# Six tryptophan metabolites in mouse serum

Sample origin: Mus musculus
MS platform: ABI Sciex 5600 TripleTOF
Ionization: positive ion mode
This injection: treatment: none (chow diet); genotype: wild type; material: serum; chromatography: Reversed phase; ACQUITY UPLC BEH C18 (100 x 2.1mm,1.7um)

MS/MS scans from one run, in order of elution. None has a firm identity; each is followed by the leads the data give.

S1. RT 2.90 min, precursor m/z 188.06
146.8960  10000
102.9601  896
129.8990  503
Likely inorganic or metal-containing ion. This scan alone may not settle the call.

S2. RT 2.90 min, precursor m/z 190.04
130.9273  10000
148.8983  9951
Likely inorganic or metal-containing ion. This scan alone may not settle the call.

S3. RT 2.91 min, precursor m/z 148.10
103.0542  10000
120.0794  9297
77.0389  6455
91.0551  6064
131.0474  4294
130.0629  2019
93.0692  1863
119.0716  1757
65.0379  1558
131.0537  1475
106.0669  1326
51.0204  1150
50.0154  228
Likely inorganic or metal-containing ion. This scan alone may not settle the call.

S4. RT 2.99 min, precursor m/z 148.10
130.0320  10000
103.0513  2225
Likely inorganic or metal-containing ion. This scan alone may not settle the call.

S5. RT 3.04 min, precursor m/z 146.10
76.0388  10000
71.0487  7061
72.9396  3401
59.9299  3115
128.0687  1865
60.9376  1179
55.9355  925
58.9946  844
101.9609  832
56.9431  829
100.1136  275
Likely inorganic or metal-containing ion. This scan alone may not settle the call.

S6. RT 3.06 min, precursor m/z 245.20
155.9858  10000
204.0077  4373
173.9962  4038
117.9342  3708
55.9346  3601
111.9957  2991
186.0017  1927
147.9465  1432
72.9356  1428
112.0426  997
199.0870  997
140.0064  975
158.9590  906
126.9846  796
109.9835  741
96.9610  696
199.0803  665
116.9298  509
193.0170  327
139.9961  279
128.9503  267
Likely inorganic or metal-containing ion. This scan alone may not settle the call.

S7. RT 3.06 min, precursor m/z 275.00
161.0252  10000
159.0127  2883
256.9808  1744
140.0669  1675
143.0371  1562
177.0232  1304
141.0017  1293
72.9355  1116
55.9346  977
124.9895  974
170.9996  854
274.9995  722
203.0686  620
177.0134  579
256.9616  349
Likely inorganic or metal-containing ion. This scan alone may not settle the call.

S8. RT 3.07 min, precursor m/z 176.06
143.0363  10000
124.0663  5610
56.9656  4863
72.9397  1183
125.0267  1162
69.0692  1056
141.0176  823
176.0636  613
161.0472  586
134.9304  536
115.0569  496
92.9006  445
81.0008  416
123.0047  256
Probably not a sample metabolite as such: calcium adduct ion, CaC8H12N2+.

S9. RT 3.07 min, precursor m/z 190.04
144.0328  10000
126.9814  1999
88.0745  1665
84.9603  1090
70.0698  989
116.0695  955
Likely inorganic or metal-containing ion. This scan alone may not settle the call.

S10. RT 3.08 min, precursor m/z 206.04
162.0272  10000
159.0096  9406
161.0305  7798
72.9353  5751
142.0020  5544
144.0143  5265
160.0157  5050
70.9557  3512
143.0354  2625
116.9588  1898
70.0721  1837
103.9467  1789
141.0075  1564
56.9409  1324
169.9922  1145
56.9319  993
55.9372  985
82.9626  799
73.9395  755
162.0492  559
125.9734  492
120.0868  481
Likely inorganic or metal-containing ion. This scan alone may not settle the call.

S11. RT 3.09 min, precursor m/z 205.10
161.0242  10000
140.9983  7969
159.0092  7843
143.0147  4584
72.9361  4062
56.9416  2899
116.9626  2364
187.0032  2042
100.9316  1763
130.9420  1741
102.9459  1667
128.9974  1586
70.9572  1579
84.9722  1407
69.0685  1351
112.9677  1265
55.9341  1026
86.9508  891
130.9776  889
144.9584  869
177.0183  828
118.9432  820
Likely inorganic or metal-containing ion. This scan alone may not settle the call.

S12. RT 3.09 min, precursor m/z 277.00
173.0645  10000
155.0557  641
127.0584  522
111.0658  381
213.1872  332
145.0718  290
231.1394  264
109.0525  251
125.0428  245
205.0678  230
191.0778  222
Likely inorganic or metal-containing ion. This scan alone may not settle the call.

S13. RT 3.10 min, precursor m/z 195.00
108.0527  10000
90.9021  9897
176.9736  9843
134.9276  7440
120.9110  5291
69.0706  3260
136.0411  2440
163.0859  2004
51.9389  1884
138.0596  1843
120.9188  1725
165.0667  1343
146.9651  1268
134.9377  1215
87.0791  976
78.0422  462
Likely inorganic or metal-containing ion. This scan alone may not settle the call.

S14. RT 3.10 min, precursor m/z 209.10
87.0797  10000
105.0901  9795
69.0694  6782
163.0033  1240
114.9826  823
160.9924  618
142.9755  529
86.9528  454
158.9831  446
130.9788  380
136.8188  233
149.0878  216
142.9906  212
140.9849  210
Likely inorganic or metal-containing ion. This scan alone may not settle the call.

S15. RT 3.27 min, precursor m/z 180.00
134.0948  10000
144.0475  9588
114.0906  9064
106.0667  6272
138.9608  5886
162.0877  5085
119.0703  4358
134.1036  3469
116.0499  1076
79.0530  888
Likely inorganic or metal-containing ion. This scan alone may not settle the call.
